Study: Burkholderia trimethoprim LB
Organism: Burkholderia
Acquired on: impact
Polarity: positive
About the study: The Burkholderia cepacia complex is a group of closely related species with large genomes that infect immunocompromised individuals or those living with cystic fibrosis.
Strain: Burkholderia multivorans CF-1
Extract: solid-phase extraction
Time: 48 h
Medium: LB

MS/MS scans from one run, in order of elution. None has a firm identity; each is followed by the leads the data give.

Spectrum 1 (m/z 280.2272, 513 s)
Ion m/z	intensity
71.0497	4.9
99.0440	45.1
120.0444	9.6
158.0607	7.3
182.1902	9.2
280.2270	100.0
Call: Ion formula probably C17H30NO2+.
Peak assignments: 71.0497: C4H7O+; 99.0440: C5H7O2+; 120.0444: C7H6NO+; 182.1902: C12H24N+; 280.2270: precursor
Possible structures for C17H29NO2 [M+H]+ (probability): CCCN(CC1C2CCC(C2)C1C)C(=O)CCC(C)=O, p=0.24; 4-(dicyclohexylamino)-2-methylbut-2-enoic acid, CC(=CCN(C1CCCCC1)C1CCCCC1)C(=O)O, p=0.04; other, p=0.72

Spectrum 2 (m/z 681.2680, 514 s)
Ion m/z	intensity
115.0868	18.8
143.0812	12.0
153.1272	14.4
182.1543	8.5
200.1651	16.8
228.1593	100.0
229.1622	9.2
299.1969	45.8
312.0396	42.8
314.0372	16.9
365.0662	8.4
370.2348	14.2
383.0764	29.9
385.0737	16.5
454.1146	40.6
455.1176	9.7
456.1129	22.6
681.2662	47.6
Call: Low-mass fragments fit 143.0812 C6H11N2O2+, 115.0868 C5H11N2O+.

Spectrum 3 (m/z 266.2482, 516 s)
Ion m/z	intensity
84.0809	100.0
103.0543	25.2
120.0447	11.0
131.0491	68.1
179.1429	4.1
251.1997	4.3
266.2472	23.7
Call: Low-mass fragments fit 84.0809 C5H10N+. Possible markers: 84.0809 (lysine or pipecolate immonium).
